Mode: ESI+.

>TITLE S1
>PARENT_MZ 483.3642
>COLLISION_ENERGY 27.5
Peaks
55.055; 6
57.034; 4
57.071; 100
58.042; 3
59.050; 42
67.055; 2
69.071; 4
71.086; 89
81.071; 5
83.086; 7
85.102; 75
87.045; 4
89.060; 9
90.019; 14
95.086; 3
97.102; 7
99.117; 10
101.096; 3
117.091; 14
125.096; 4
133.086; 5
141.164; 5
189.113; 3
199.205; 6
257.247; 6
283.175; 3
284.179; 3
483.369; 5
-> Fragments with one fitting formula: 133.086 C6H13O3+, 117.091 C6H13O2+, 99.117 C7H15+, 97.102 C7H13+.

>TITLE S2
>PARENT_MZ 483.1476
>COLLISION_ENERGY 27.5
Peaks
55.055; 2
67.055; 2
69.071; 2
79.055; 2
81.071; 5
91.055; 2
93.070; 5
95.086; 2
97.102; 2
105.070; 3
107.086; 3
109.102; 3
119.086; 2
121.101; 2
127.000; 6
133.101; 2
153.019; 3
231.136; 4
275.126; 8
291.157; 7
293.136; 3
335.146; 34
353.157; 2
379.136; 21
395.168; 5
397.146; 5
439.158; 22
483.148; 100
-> Ion C20H28NaO12+, likely [M+Na]+ of C20H28O12; structure open. Confidence 0.89.
Fragment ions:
  55.055 C4H7+
  67.055 C5H7+
  69.071 C5H9+
  79.055 C6H7+
  81.071 C6H9+
  91.055 C7H7+
  93.070 C7H9+
  95.086 C7H11+
  97.102 C7H13+
  105.070 C8H9+
  107.086 C8H11+
  109.102 C8H13+
  119.086 C9H11+
  121.101 C9H13+
  127.000 C3H4NaO4+
  133.101 C10H13+
  153.019 C7H5O4+
  231.136 C13H20NaO2+
  275.126 C14H20NaO4+
  291.157 C15H24NaO4+ (loss of C5H4O8)
  293.136 C14H22NaO5+ (loss of C6H6O7)
  335.146 C16H24NaO6+ (loss of C4H4O6)
  353.157 C16H26NaO7+ (loss of C4H2O5)
  379.136 C17H24NaO8+ (loss of C3H4O4)
  395.168 C18H28NaO8+ (loss of C2O4)
  397.146 C17H26NaO9+ (loss of C3H2O3)
  439.158 C19H28NaO10+ (loss of CO2)
  483.148 precursor

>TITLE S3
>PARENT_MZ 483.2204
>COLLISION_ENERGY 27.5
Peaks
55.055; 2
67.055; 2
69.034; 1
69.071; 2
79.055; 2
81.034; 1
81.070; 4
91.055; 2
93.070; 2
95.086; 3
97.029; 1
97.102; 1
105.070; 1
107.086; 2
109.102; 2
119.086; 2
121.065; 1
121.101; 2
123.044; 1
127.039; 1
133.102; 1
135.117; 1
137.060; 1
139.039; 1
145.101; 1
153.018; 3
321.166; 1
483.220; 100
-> Formula candidates: C22H36NaO10+ 0.16. Fragments with one fitting formula: 145.101 C11H13+, 139.039 C7H7O3+, 137.060 C8H9O2+, 135.117 C10H15+, 133.102 C10H13+, 127.039 C6H7O3+, 123.044 C7H7O2+, 121.101 C9H13+, 121.065 C8H9O+, 119.086 C9H11+, 109.102 C8H13+, 107.086 C8H11+, 105.070 C8H9+, 97.102 C7H13+, 95.086 C7H11+, 93.070 C7H9+, 91.055 C7H7+, 81.070 C6H9+, 81.034 C5H5O+, 79.055 C6H7+. Often a marker: 91.055 (benzyl or tropylium); isomers are possible.

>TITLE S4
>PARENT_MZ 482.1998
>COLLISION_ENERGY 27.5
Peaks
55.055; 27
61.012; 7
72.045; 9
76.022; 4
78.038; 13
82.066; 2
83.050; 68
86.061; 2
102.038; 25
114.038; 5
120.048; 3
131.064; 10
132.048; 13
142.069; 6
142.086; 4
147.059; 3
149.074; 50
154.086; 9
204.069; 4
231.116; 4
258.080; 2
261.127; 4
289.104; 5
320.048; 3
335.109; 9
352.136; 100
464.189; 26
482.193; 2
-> Ion C19H36N3O7S2+, likely [M+H]+ of C19H35N3O7S2; structure open. Confidence 0.86.
Fragment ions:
  55.055 C4H7+
  61.012 C2H5S+
  72.045 C3H6NO+
  76.022 C2H6NS+
  78.038 C2H8NS+
  83.050 C5H7O+
  102.038 C4H8NS+
  114.038 C5H8NS+
  131.064 C5H11N2S+
  132.048 C5H10NOS+
  142.069 C7H12NS+
  142.086 C7H12NO2+
  149.074 C5H13N2OS+
  154.086 C8H12NO2+
  231.116 C10H19N2O2S+
  335.109 C13H23N2O4S2+ (loss of C6H13NO3)
  352.136 C13H26N3O4S2+ (loss of C6H10O3)
  464.189 C19H34N3O6S2+ (loss of H2O)

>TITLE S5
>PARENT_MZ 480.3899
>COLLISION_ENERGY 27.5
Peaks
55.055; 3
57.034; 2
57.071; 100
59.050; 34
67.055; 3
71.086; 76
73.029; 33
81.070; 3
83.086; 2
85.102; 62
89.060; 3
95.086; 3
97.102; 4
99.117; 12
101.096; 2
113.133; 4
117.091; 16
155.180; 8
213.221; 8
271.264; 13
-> Best ion formula, uncertain: C25H54NO7+. Confidence 0.51.
Fragment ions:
  57.071 C4H9+
  59.050 C3H7O+
  71.086 C5H11+
  73.029 C3H5O2+
  85.102 C6H13+
  99.117 C7H15+
  117.091 C6H13O2+
  155.180 C11H23+
  213.221 C14H29O+
  271.264 C17H35O2+

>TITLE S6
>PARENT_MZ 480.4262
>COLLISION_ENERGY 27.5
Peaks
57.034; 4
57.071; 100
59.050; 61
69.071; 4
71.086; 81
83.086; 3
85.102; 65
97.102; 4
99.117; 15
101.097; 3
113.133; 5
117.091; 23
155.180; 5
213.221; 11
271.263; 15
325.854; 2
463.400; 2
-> Ion C26H58NO6+, likely [M+NH4]+ of C26H54O6; structure open. Confidence 0.89.
Fragment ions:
  57.071 C4H9+
  59.050 C3H7O+
  69.071 C5H9+
  71.086 C5H11+
  85.102 C6H13+
  99.117 C7H15+
  113.133 C8H17+
  117.091 C6H13O2+
  155.180 C11H23+
  213.221 C14H29O+
Ranked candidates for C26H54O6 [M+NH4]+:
  6% CCCCCCCCCCCCOCC(C)OCC(C)OCC(C)OCC(C)OCCO (in silico)
  5% CCCCCCCCCCCOCC(C)OCC(C)OCC(C)OCC(C)OCC(C)O (in silico)
  89% none of these

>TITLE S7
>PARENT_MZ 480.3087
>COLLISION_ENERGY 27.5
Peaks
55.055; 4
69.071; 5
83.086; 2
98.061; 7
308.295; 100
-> [M+H]+ of C23H46NO7P; a weak lead is GP-NAE 18:1, CCCCCCCCC=CCCCCCCCC(=O)NCCOP(=O)(O)OCC(O)CO or something close to it. Class: Glycerophospholipids. Confidence 0.60.
Fragment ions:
  55.055 C4H7+
  69.071 C5H9+
  98.061 C5H8NO+
  308.295 C20H38NO+ (loss of C3H9O6P)
Ranked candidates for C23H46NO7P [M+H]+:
  60% GP-NAE 18:1, CCCCCCCCC=CCCCCCCCC(=O)NCCOP(=O)(O)OCC(O)CO
  4% CCCCCCCCC=CCCCCCCCC(=O)C(CN)OP(=O)(O)OCC(O)CO
  36% none of these

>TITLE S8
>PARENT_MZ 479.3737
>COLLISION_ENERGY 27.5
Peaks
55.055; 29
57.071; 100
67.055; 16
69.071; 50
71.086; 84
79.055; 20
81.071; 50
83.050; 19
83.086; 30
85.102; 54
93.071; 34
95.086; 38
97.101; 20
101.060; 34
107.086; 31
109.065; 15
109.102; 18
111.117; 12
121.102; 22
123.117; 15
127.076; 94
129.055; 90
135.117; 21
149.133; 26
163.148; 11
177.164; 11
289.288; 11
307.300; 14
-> Fragments with one fitting formula: 163.148 C12H19+, 149.133 C11H17+, 135.117 C10H15+, 129.055 C6H9O3+, 127.076 C7H11O2+, 123.117 C9H15+, 121.102 C9H13+, 111.117 C8H15+, 109.102 C8H13+, 109.065 C7H9O+, 107.086 C8H11+, 101.060 C5H9O2+, 97.101 C7H13+, 95.086 C7H11+.

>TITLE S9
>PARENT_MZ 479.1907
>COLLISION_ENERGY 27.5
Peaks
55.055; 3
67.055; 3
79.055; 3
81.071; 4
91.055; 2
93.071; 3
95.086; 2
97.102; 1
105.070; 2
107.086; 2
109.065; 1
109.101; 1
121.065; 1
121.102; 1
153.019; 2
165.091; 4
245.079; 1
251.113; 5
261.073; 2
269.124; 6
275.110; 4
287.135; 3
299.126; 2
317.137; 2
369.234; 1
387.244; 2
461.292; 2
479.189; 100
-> Best ion formula, uncertain: C24H31O10+. Confidence 0.57.
Fragment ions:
  55.055 C4H7+
  67.055 C5H7+
  79.055 C6H7+
  81.071 C6H9+
  91.055 C7H7+
  93.071 C7H9+
  95.086 C7H11+
  97.102 C7H13+
  105.070 C8H9+
  107.086 C8H11+
  109.065 C7H9O+
  109.101 C8H13+
  121.065 C8H9O+
  121.102 C9H13+
  153.019 C7H5O4+
  165.091 C10H13O2+
  251.113 C10H19O7+
  269.124 C10H21O8+
  287.135 C10H23O9+ (loss of C14H8O)
  479.189 precursor

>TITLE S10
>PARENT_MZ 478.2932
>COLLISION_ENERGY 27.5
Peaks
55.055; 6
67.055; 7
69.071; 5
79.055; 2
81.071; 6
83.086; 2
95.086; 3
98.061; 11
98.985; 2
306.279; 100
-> [M+H]+ of C23H44NO7P; probably GP-NAE 18:2, CCCCCC=CCC=CCCCCCCCC(=O)NCCOP(=O)(O)OCC(O)CO or a near isomer. Confidence 0.74.
Fragment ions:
  55.055 C4H7+
  67.055 C5H7+
  69.071 C5H9+
  81.071 C6H9+
  98.061 C5H8NO+
  306.279 C20H36NO+ (loss of C3H9O6P)
Ranked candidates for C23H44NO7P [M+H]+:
  74% GP-NAE 18:2, CCCCCC=CCC=CCCCCCCCC(=O)NCCOP(=O)(O)OCC(O)CO
  26% none of these

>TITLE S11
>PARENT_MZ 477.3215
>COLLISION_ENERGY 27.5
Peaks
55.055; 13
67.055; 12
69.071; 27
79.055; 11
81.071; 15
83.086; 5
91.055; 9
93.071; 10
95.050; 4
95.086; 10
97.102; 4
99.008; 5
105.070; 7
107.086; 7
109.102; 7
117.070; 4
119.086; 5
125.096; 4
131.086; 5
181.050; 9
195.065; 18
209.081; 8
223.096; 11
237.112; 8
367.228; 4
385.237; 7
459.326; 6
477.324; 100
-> Best ion formula, uncertain: C28H45O6+. Confidence 0.63.
Fragment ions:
  55.055 C4H7+
  67.055 C5H7+
  69.071 C5H9+
  79.055 C6H7+
  81.071 C6H9+
  83.086 C6H11+
  91.055 C7H7+
  93.071 C7H9+
  95.050 C6H7O+
  95.086 C7H11+
  97.102 C7H13+
  99.008 C4H3O3+
  105.070 C8H9+
  107.086 C8H11+
  109.102 C8H13+
  117.070 C9H9+
  119.086 C9H11+
  125.096 C8H13O+
  131.086 C10H11+
  181.050 C9H9O4+
  195.065 C10H11O4+
  209.081 C11H13O4+
  223.096 C12H15O4+
  237.112 C13H17O4+
  477.324 precursor

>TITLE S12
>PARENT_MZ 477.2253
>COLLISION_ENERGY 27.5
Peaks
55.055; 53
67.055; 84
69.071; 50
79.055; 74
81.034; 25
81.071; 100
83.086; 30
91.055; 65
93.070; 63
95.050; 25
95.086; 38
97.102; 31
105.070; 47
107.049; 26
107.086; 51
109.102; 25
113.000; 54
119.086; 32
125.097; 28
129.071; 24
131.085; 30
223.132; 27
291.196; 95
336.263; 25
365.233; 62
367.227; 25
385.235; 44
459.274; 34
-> Fragments with one fitting formula: 131.085 C10H11+, 125.097 C8H13O+, 119.086 C9H11+, 109.102 C8H13+, 107.086 C8H11+, 107.049 C7H7O+, 105.070 C8H9+, 95.086 C7H11+, 95.050 C6H7O+, 93.070 C7H9+, 91.055 C7H7+. Often a marker: 91.055 (benzyl or tropylium); isomers are possible.

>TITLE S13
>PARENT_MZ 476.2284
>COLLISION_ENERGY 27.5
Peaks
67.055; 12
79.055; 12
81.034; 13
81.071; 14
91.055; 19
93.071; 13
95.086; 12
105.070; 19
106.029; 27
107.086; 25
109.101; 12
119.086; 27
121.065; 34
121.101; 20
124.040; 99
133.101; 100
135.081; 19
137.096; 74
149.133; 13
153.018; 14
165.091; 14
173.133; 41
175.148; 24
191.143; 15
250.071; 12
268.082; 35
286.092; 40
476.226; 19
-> Ion C25H34NO8+, likely [M+H]+ of C25H33NO8; structure open. Confidence 0.82.
Fragment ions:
  67.055 C5H7+
  79.055 C6H7+
  81.034 C5H5O+
  81.071 C6H9+
  91.055 C7H7+
  93.071 C7H9+
  95.086 C7H11+
  105.070 C8H9+
  106.029 C6H4NO+
  107.086 C8H11+
  109.101 C8H13+
  119.086 C9H11+
  121.065 C8H9O+
  121.101 C9H13+
  124.040 C6H6NO2+
  133.101 C10H13+
  135.081 C9H11O+
  137.096 C9H13O+
  149.133 C11H17+
  153.018 C7H5O4+
  165.091 C10H13O2+
  173.133 C13H17+
  175.148 C13H19+
  191.143 C13H19O+
  250.071 C12H12NO5+
  268.082 C12H14NO6+
  286.092 C12H16NO7+ (loss of C13H18O)
  476.226 precursor
Ranked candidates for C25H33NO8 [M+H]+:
  22% CC1=CC(=O)CC(C)(C)C1C=CC(C)OC1OC(COC(=O)c2cccnc2)C(O)C(O)C1O (in silico)
  78% none of these

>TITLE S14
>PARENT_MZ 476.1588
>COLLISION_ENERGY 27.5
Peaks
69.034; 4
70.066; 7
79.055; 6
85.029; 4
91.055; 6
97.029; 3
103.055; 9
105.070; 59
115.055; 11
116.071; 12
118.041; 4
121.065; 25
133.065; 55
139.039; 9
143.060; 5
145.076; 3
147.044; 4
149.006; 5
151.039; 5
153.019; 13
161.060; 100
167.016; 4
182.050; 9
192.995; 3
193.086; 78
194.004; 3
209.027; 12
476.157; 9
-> Best ion formula, uncertain: C20H30NO10S+. Confidence 0.51.
Fragment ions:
  70.066 C4H8N+
  79.055 C6H7+
  91.055 C7H7+
  103.055 C8H7+
  105.070 C8H9+
  115.055 C9H7+
  116.071 C5H10NO2+
  121.065 C8H9O+
  133.065 C9H9O+
  139.039 C7H7O3+
  147.044 C9H7O2+
  149.006 C8H5OS+
  151.039 C8H7O3+
  153.019 C7H5O4+
  161.060 C10H9O2+
  167.016 C8H7O2S+
  193.086 C11H13O3+
  209.027 C10H9O3S+
  476.157 precursor

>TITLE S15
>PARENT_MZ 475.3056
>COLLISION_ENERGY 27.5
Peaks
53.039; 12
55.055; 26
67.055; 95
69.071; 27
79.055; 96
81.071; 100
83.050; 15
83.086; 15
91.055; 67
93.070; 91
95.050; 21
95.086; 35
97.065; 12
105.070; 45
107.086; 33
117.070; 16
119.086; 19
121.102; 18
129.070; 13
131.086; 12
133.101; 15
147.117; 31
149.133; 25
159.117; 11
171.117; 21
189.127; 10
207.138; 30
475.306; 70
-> Best ion formula, uncertain: C28H43O6+. Confidence 0.59.
Fragment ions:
  53.039 C4H5+
  55.055 C4H7+
  67.055 C5H7+
  69.071 C5H9+
  79.055 C6H7+
  81.071 C6H9+
  83.050 C5H7O+
  83.086 C6H11+
  91.055 C7H7+
  93.070 C7H9+
  95.050 C6H7O+
  95.086 C7H11+
  97.065 C6H9O+
  105.070 C8H9+
  107.086 C8H11+
  117.070 C9H9+
  119.086 C9H11+
  121.102 C9H13+
  129.070 C10H9+
  131.086 C10H11+
  133.101 C10H13+
  147.117 C11H15+
  149.133 C11H17+
  159.117 C12H15+
  171.117 C13H15+
  189.127 C13H17O+
  207.138 C13H19O2+
  475.306 precursor

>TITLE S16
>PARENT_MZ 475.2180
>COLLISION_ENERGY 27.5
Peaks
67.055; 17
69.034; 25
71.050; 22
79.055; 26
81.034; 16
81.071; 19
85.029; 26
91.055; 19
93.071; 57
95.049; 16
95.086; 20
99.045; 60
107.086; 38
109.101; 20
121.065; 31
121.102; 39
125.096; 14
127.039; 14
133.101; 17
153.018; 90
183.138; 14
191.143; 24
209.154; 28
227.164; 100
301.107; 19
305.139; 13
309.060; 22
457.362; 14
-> Ion C22H35O11+, likely [M+H]+ of C22H34O11; structure open. Confidence 0.78.
Fragment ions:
  67.055 C5H7+
  69.034 C4H5O+
  71.050 C4H7O+
  79.055 C6H7+
  81.034 C5H5O+
  81.071 C6H9+
  85.029 C4H5O2+
  91.055 C7H7+
  93.071 C7H9+
  95.049 C6H7O+
  95.086 C7H11+
  99.045 C5H7O2+
  107.086 C8H11+
  109.101 C8H13+
  121.065 C8H9O+
  121.102 C9H13+
  125.096 C8H13O+
  127.039 C6H7O3+
  133.101 C10H13+
  153.018 C7H5O4+
  183.138 C11H19O2+
  191.143 C13H19O+
  209.154 C13H21O2+
  227.164 C13H23O3+

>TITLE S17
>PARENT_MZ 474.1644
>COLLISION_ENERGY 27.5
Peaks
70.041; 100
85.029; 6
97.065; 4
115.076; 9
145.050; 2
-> Best ion formula, uncertain: C20H29ClN3O8+. Confidence 0.63.
Fragment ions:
  85.029 C4H5O2+
  97.065 C6H9O+
  115.076 C6H11O2+
Ranked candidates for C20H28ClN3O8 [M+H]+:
  14% CC(C)(CO)C(OC1OC(CO)C(O)C(O)C1O)C(Oc1ccc(Cl)cc1)n1cncn1 (in silico)
  7% CC(C)(COC1OC(CO)C(O)C(O)C1O)C(O)C(Oc1ccc(Cl)cc1)n1cncn1
  79% none of these

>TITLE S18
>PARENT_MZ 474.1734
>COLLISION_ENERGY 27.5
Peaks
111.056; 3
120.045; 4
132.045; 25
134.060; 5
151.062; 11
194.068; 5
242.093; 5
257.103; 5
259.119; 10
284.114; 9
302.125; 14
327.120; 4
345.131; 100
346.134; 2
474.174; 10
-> Likely Folinic acid, Nc1nc(=O)c2c([nH]1)NCC(CNc1ccc(C(=O)NC(CCC(=O)O)C(=O)O)cc1)N2C=O (C20H23N7O7, [M+H]+). Confidence 0.71.
Fragment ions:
  132.045 C8H6NO+
  134.060 C8H8NO+
  151.062 C6H7N4O+
  194.068 C7H8N5O2+ from *C1CNc2[nH]c(N)nc(=O)c2N1C=O
  242.093 C13H12N3O2+
  259.119 C13H15N4O2+
  302.125 C14H16N5O3+ (loss of C6H8N2O4)
  345.131 C15H17N6O4+ (loss of C5H7NO3)
  474.174 precursor
Ranked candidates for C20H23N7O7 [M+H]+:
  71% Folinic acid, Nc1nc(=O)c2c([nH]1)NCC(CNc1ccc(C(=O)NC(CCC(=O)O)C(=O)O)cc1)N2C=O
  29% none of these

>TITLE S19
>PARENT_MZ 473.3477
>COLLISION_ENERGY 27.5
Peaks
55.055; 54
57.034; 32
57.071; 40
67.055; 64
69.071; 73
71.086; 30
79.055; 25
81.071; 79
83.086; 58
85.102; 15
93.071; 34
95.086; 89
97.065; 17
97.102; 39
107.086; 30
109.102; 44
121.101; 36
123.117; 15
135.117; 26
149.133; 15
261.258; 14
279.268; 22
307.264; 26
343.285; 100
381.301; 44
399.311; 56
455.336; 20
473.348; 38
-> Best ion formula, uncertain: C26H49O7+. Confidence 0.67.
Fragment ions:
  55.055 C4H7+
  57.034 C3H5O+
  57.071 C4H9+
  67.055 C5H7+
  69.071 C5H9+
  71.086 C5H11+
  79.055 C6H7+
  81.071 C6H9+
  83.086 C6H11+
  85.102 C6H13+
  93.071 C7H9+
  95.086 C7H11+
  97.065 C6H9O+
  97.102 C7H13+
  107.086 C8H11+
  109.102 C8H13+
  121.101 C9H13+
  123.117 C9H15+
  135.117 C10H15+
  149.133 C11H17+
  261.258 C19H33+
  279.268 C19H35O+ (loss of C7H14O6)
  307.264 C20H35O2+ (loss of C6H14O5)
  343.285 C20H39O4+ (loss of C6H10O3)
  381.301 C23H41O4+ (loss of C3H8O3)
  399.311 C23H43O5+ (loss of C3H6O2)
  455.336 C26H47O6+ (loss of H2O)
  473.348 precursor

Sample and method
Species named by the depositors: Calliandra haematocephala
Mass spectrometer: Q Exactive
Study: Reference metabolome of Calliandra haematocephala, several tissues, redundant spectra removed
